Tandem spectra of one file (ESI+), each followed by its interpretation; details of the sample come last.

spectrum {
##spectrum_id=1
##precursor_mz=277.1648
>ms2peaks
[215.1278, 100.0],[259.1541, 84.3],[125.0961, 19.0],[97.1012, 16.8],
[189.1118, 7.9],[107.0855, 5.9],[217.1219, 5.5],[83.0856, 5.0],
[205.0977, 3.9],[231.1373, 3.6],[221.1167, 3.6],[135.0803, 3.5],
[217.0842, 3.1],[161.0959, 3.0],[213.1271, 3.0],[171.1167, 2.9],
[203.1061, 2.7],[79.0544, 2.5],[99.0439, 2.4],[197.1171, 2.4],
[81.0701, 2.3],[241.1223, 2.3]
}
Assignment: Tentatively bis(2-hydroxyethyl) nonanedioate, O=C(CCCCCCCC(=O)OCCO)OCCO or a related isomer (C13H24O6, [M+H]+). Estimated probability 0.52. Observed at 349 s.
Peak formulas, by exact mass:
  259.1541 C13H23O5+
  215.1278 C11H19O4+
  189.1118 C9H17O4+
  125.0961 C8H13O+
  107.0855 C8H11+
  97.1012 C7H13+
  83.0856 C6H11+
Possible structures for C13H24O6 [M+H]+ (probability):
  0.30 bis(2-hydroxyethyl) nonanedioate, O=C(CCCCCCCC(=O)OCCO)OCCO
  0.10 9-[2-(2-hydroxyethoxy)ethoxy]-9-oxononanoic acid, O=C(O)CCCCCCCC(=O)OCCOCCO
  0.60 something else

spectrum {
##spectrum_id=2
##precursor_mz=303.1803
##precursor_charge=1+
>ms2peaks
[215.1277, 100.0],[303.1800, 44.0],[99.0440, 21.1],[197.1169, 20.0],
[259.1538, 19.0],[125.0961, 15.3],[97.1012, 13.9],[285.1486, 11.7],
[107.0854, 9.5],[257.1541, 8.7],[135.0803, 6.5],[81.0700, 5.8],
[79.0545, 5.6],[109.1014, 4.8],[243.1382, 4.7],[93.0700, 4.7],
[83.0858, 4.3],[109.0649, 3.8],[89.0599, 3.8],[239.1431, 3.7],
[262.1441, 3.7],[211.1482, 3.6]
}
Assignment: Ion C15H27O6+, likely [M+H]+ of C15H26O6; structure open. Estimated probability 0.88. Observed at 361 s.
Peak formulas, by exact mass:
  303.1800 C15H27O6+ (precursor)
  259.1538 C13H23O5+
  215.1277 C11H19O4+
  197.1169 C11H17O3+
  135.0803 C9H11O+
  125.0961 C8H13O+
  109.1014 C8H13+
  107.0854 C8H11+
  99.0440 C5H7O2+
  97.1012 C7H13+
  93.0700 C7H9+
  83.0858 C6H11+
  81.0700 C6H9+
  79.0545 C6H7+
Possible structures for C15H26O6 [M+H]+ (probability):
  0.17 O=C1CCCCCCCC(=O)OCCOCCOCCO1 (in silico)
  0.83 something else

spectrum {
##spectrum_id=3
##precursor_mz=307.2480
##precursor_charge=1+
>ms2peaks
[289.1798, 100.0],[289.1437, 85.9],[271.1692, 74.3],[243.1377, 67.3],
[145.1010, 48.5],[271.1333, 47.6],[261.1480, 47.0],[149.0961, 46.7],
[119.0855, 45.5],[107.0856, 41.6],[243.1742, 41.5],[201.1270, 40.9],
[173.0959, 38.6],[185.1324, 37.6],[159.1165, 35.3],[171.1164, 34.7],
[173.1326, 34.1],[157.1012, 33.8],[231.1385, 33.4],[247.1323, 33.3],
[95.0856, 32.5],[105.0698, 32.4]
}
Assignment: Best ion formula, uncertain: C16H35O5+. This spectrum alone may not be enough to confirm it. Much of the strong signal is not assigned to this ion. Observed at 363 s.

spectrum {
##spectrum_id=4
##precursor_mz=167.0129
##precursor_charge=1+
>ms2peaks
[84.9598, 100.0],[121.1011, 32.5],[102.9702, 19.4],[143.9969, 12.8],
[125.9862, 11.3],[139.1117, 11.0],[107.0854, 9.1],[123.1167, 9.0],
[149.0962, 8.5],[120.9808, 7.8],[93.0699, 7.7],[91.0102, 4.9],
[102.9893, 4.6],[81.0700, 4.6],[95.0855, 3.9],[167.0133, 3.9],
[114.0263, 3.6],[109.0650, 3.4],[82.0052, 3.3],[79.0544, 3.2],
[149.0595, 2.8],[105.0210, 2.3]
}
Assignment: Reads as inorganic or metal-containing ion. A better scan would help confirm this. Estimated probability 0.78. Observed at 365 s.

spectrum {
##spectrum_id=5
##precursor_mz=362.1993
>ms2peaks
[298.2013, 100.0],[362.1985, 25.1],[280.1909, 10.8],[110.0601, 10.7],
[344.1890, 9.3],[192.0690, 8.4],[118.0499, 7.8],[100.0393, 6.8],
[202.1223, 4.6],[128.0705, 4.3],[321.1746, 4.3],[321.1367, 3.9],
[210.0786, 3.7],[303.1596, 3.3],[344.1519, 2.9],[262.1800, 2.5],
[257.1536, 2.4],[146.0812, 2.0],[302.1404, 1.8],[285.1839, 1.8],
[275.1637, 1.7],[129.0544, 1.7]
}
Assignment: Tentative formulas, best first: C17H32NO5S+, score 0.90. If right, neutral C17H31NO5S, [M+H]+. If C17H32NO5S+: assigned ions: 344.1890 C17H30NO4S+, 298.2013 C16H28NO4+, 280.1909 C16H26NO3+, 192.0690 C7H14NO3S+, 128.0705 C6H10NO2+, 118.0499 C4H8NO3+, 110.0601 C6H8NO+, 100.0393 C4H6NO2+. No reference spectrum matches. Observed at 369 s.

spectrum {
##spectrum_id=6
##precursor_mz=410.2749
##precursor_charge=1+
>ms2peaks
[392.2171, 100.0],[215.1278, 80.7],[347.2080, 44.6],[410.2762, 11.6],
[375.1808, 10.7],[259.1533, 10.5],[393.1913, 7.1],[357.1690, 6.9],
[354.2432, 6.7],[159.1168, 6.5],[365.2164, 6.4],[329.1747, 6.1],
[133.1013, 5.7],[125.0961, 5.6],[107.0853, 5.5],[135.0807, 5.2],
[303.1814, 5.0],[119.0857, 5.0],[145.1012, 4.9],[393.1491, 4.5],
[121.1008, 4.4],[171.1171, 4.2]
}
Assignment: Ion C19H40NO8+, likely [M+NH4]+ of C19H36O8; structure open. Observed at 372 s.

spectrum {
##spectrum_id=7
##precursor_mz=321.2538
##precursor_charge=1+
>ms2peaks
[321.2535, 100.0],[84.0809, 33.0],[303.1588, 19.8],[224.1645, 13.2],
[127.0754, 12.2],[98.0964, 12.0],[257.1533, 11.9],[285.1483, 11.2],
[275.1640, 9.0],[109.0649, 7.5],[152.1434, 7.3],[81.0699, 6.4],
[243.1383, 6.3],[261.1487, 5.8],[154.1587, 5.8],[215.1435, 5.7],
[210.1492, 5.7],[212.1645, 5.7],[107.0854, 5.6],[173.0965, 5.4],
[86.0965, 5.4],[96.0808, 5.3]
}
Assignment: Low-mass fragments fit 154.1587 C10H20N+, 152.1434 C10H18N+, 127.0754 C7H11O2+, 109.0649 C7H9O+, 107.0854 C8H11+, 98.0964 C6H12N+, 96.0808 C6H10N+, 86.0965 C5H12N+, 84.0809 C5H10N+, 81.0699 C6H9+. Formula: undetermined. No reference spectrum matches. Observed at 378 s.

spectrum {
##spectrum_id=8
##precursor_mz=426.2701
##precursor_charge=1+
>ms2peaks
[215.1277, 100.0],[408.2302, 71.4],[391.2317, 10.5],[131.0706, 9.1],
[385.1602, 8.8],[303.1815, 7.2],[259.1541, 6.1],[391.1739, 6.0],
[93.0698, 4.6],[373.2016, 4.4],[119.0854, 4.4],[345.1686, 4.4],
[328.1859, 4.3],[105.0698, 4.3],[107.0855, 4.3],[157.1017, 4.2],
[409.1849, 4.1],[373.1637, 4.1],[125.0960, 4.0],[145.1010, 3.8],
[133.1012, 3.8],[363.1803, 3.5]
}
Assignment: Best ion formula, uncertain: C19H40NO9+. This spectrum alone may not be enough to confirm it. Estimated probability 0.56. Observed at 385 s.
Peak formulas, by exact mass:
  391.2317 C19H35O8+
  215.1277 C11H19O4+
  157.1017 C12H13+
  131.0706 C6H11O3+
  125.0960 C8H13O+
  119.0854 C9H11+
  107.0855 C8H11+
  105.0698 C8H9+
  93.0698 C7H9+

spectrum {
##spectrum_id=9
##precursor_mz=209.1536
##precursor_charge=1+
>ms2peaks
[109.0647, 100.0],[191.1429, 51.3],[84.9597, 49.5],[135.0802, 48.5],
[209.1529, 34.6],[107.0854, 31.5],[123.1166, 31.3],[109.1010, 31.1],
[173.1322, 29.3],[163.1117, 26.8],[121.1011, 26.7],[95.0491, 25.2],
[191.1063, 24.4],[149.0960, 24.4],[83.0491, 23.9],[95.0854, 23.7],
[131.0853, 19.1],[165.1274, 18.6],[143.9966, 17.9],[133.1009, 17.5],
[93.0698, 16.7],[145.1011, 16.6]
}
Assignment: Ion C13H21O2+, likely [M+H]+ of C13H20O2; structure open. Estimated probability 0.80. Observed at 386 s.
Peak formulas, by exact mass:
  209.1529 C13H21O2+ (precursor)
  191.1429 C13H19O+
  173.1322 C13H17+
  165.1274 C11H17O+
  163.1117 C11H15O+
  149.0960 C10H13O+
  145.1011 C11H13+
  135.0802 C9H11O+
  133.1009 C10H13+
  131.0853 C10H11+
  123.1166 C9H15+
  121.1011 C9H13+
  109.1010 C8H13+
  109.0647 C7H9O+
  107.0854 C8H11+
  95.0854 C7H11+
  95.0491 C6H7O+
  93.0698 C7H9+
  83.0491 C5H7O+

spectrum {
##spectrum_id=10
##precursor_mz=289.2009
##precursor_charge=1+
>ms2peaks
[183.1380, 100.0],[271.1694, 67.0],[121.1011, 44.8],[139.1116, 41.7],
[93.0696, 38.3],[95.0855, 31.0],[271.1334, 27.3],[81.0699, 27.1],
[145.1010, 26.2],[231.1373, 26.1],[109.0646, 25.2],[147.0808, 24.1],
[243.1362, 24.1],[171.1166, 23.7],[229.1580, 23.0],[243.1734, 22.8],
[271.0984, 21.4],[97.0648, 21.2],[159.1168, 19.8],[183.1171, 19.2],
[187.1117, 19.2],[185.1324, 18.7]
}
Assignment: Best ion formula, uncertain: C15H29O5+. Estimated probability 0.75. Observed at 388 s.
Peak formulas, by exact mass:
  187.1117 C13H15O+
  185.1324 C14H17+
  183.1380 C11H19O2+
  171.1166 C13H15+
  159.1168 C12H15+
  147.0808 C10H11O+
  145.1010 C11H13+
  139.1116 C9H15O+
  121.1011 C9H13+
  109.0646 C7H9O+
  97.0648 C6H9O+
  95.0855 C7H11+
  93.0696 C7H9+
  81.0699 C6H9+
Possible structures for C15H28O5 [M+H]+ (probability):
  0.12 C=CCCCCCCC(=O)OCCOCCOCCO (in silico)
  0.88 something else

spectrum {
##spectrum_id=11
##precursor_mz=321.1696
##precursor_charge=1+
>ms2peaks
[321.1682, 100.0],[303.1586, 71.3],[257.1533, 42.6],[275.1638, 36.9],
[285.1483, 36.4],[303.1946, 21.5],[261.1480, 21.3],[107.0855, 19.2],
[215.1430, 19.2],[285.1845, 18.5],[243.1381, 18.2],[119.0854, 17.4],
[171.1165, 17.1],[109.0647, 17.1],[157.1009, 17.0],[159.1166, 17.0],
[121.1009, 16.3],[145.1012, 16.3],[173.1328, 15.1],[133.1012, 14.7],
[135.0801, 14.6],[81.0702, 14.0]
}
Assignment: Losses from the precursor: H2O to 303.1586, 2 H2O to 285.1483, CH2O2 to 275.1638, CH2O2 + H2O to 257.1533. Low-mass fragments fit 173.1328 C13H17+, 171.1165 C13H15+, 159.1166 C12H15+, 157.1009 C12H13+, 145.1012 C11H13+, 135.0801 C9H11O+, 133.1012 C10H13+, 121.1009 C9H13+, 119.0854 C9H11+, 109.0647 C7H9O+, 107.0855 C8H11+, 81.0702 C6H9+. Formula: undetermined. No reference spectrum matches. Observed at 389 s.

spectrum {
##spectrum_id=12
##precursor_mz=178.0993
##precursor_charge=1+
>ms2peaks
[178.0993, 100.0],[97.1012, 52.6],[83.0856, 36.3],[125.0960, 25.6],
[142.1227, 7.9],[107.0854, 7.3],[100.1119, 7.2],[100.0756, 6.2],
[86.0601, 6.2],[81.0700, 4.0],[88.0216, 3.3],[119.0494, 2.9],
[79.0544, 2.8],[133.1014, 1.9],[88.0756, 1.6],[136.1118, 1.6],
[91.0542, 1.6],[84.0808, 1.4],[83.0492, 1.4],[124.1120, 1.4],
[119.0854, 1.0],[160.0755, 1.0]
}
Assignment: Tentatively 8-chlorooctanamide, NC(=O)CCCCCCCCl (C8H16ClNO, [M+H]+). Class: Fatty Acyls. Estimated probability 0.64. Observed at 396 s.
Peak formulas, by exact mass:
  178.0993 C8H17ClNO+ (precursor)
  142.1227 C8H16NO+
  100.1119 C6H14N+
  100.0756 C5H10NO+
  97.1012 C7H13+
  86.0601 C4H8NO+
  83.0856 C6H11+
  81.0700 C6H9+
  79.0544 C6H7+
Possible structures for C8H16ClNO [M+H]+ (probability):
  0.64 8-chlorooctanamide, NC(=O)CCCCCCCCl
  0.36 something else

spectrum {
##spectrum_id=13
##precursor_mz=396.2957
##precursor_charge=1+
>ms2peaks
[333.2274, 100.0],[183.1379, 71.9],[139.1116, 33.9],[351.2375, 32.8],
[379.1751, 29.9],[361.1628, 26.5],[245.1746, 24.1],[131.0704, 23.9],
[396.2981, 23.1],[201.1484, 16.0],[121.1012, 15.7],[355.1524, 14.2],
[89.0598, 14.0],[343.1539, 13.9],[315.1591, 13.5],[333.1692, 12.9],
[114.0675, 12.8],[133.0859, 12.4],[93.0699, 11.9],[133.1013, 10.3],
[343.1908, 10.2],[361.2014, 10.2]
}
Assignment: Ion C19H42NO7+, likely [M+NH4]+ of C19H38O7; structure open. Estimated probability 0.85. Observed at 397 s.
Peak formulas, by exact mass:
  396.2981 C19H42NO7+ (precursor)
  351.2375 C17H35O7+
  333.2274 C17H33O6+
  201.1484 C11H21O3+
  183.1379 C11H19O2+
  139.1116 C9H15O+
  133.1013 C10H13+
  133.0859 C6H13O3+
  131.0704 C6H11O3+
  121.1012 C9H13+
  93.0699 C7H9+
  89.0598 C4H9O2+

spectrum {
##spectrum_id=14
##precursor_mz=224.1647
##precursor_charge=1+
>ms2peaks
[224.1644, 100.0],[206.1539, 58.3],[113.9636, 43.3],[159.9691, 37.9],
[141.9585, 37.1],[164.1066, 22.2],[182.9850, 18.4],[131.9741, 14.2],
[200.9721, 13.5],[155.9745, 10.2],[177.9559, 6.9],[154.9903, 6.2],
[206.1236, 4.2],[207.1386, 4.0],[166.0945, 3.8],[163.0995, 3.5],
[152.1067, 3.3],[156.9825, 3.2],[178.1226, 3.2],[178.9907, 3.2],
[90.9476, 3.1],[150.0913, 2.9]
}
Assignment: Ion C13H22NO2+, likely [M+H]+ of C13H21NO2; structure open. Observed at 401 s.

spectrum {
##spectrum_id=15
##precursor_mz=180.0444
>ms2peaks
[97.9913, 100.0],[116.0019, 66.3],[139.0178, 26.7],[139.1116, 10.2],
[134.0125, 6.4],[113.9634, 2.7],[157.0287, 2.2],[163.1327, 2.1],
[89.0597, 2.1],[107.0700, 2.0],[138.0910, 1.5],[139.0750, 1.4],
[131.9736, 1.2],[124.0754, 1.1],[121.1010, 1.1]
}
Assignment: Likely calcium adduct ion: CaC6H10N3O+. Estimated probability 0.90. Observed at 403 s.

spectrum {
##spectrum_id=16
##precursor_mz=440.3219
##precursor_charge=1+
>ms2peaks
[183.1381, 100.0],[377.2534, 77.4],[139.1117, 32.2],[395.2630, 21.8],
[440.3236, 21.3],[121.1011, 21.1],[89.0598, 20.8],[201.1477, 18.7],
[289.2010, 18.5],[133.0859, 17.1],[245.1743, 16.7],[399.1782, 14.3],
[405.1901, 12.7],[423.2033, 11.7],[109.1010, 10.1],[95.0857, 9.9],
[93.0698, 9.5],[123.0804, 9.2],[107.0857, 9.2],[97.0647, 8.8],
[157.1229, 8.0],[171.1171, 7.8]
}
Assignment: Ion C21H46NO8+, likely [M+NH4]+ of C21H42O8; structure open. Estimated probability 0.85. Observed at 404 s.
Peak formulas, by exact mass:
  440.3236 C21H46NO8+ (precursor)
  395.2630 C19H39O8+
  377.2534 C19H37O7+
  201.1477 C11H21O3+
  183.1381 C11H19O2+
  171.1171 C13H15+
  157.1229 C9H17O2+
  139.1117 C9H15O+
  133.0859 C6H13O3+
  123.0804 C8H11O+
  121.1011 C9H13+
  109.1010 C8H13+
  107.0857 C8H11+
  97.0647 C6H9O+
  95.0857 C7H11+
  93.0698 C7H9+
  89.0598 C4H9O2+

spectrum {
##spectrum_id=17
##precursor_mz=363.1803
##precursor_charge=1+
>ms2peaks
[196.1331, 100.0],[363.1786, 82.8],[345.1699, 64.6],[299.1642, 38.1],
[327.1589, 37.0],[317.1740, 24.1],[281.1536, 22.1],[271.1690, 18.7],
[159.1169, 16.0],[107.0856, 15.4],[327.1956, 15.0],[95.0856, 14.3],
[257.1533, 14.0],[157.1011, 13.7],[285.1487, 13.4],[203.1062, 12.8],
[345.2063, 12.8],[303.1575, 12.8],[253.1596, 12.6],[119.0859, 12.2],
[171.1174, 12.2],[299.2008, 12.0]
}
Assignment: Ion C20H27O6+, likely [M+H]+ of C20H26O6; structure open. Estimated probability 0.86. Observed at 409 s.
Peak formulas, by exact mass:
  363.1786 C20H27O6+ (precursor)
  345.1699 C20H25O5+
  327.1589 C20H23O4+
  317.1740 C19H25O4+
  299.1642 C19H23O3+
  285.1487 C18H21O3+
  281.1536 C19H21O2+
  271.1690 C18H23O2+
  257.1533 C17H21O2+
  203.1062 C13H15O2+
  171.1174 C13H15+
  159.1169 C12H15+
  157.1011 C12H13+
  119.0859 C9H11+
  107.0856 C8H11+
  95.0856 C7H11+

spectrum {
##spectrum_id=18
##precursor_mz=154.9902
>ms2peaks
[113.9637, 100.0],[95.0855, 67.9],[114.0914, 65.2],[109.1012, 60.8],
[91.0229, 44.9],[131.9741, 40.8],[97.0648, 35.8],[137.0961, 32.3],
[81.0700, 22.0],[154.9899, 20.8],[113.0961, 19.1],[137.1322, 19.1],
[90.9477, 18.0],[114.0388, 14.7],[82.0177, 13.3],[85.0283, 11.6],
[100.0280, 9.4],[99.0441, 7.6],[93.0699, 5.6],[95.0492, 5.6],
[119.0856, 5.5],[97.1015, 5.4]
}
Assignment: Formula: undetermined. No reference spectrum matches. Observed at 409 s.

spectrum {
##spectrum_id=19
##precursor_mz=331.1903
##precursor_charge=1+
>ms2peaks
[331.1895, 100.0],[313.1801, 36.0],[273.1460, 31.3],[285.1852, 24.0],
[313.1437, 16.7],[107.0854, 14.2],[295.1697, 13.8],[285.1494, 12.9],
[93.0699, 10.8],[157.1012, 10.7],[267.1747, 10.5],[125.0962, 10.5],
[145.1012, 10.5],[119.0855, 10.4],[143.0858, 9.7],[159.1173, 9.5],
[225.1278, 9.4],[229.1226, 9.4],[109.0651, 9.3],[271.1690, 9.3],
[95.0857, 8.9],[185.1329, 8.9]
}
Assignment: Composition C20H27O4+; not identified further. A better scan would help confirm this. Estimated probability 0.95. Observed at 415 s.
Peak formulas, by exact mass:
  331.1895 C20H27O4+ (precursor)
  313.1801 C20H25O3+
  295.1697 C20H23O2+
  285.1852 C19H25O2+
  271.1690 C18H23O2+
  267.1747 C19H23O+
  229.1226 C15H17O2+
  225.1278 C16H17O+
  185.1329 C14H17+
  159.1173 C12H15+
  157.1012 C12H13+
  145.1012 C11H13+
  143.0858 C11H11+
  125.0962 C8H13O+
  119.0855 C9H11+
  109.0651 C7H9O+
  107.0854 C8H11+
  95.0857 C7H11+
  93.0699 C7H9+

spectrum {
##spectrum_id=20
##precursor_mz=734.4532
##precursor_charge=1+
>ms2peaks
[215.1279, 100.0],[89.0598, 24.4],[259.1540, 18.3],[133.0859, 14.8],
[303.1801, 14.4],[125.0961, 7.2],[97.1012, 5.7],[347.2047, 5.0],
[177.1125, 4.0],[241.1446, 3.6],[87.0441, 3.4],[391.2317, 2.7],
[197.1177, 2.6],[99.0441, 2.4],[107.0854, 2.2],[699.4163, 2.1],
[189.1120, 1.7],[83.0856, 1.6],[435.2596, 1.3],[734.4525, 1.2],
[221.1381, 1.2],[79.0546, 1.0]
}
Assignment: Ion C33H68NO16+, likely [M+NH4]+ of C33H64O16; structure open. Estimated probability 0.87. Observed at 417 s.
Peak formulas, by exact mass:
  734.4525 C33H68NO16+ (precursor)
  303.1801 C15H27O6+
  259.1540 C13H23O5+
  215.1279 C11H19O4+
  133.0859 C6H13O3+
  125.0961 C8H13O+
  97.1012 C7H13+
  89.0598 C4H9O2+

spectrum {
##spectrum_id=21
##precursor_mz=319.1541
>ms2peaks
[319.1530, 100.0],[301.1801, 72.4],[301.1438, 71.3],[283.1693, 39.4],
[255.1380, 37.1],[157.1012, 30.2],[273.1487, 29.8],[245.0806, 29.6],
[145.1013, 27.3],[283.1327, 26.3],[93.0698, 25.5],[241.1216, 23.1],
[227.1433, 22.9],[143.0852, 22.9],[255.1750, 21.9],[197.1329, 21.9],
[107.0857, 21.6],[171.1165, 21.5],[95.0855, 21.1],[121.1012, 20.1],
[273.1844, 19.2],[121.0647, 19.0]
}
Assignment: Composition C18H23O5+; not identified further. Estimated probability 1.00. Observed at 418 s.
Peak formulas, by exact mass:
  319.1530 C18H23O5+ (precursor)
  301.1438 C18H21O4+
  283.1327 C18H19O3+
  273.1487 C17H21O3+
  255.1380 C17H19O2+
  245.0806 C14H13O4+
  241.1216 C16H17O2+
  227.1433 C16H19O+
  197.1329 C15H17+
  171.1165 C13H15+
  157.1012 C12H13+
  145.1013 C11H13+
  143.0852 C11H11+
  121.1012 C9H13+
  121.0647 C8H9O+
  107.0857 C8H11+
  95.0855 C7H11+
  93.0698 C7H9+

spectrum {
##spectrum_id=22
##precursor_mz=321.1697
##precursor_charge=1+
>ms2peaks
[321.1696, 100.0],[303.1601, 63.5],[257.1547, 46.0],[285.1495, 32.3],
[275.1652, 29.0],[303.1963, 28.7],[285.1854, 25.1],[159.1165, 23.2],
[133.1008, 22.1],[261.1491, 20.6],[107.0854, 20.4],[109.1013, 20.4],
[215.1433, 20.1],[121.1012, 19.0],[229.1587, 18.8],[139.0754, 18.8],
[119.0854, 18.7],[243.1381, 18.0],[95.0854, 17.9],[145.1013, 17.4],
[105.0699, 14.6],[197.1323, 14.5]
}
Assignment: Ion C18H25O5+, likely [M+H]+ of C18H24O5; structure open. Estimated probability 0.88. Observed at 419 s.
Peak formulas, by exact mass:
  321.1696 C18H25O5+ (precursor)
  261.1491 C16H21O3+
  243.1381 C16H19O2+
  229.1587 C16H21O+
  215.1433 C15H19O+
  197.1323 C15H17+
  159.1165 C12H15+
  145.1013 C11H13+
  139.0754 C8H11O2+
  133.1008 C10H13+
  121.1012 C9H13+
  119.0854 C9H11+
  109.1013 C8H13+
  107.0854 C8H11+
  105.0699 C8H9+
  95.0854 C7H11+

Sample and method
Source given for the study: environmental samples
Mass spectrometer: Q Exactive
Preparation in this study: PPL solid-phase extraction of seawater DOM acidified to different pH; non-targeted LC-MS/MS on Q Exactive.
Material: seawater dissolved organic matter
Treatment: sample pH 4 before extraction
Extract: PPL solid-phase extraction at pH 4
Setting: coastal pier, seawater
Study: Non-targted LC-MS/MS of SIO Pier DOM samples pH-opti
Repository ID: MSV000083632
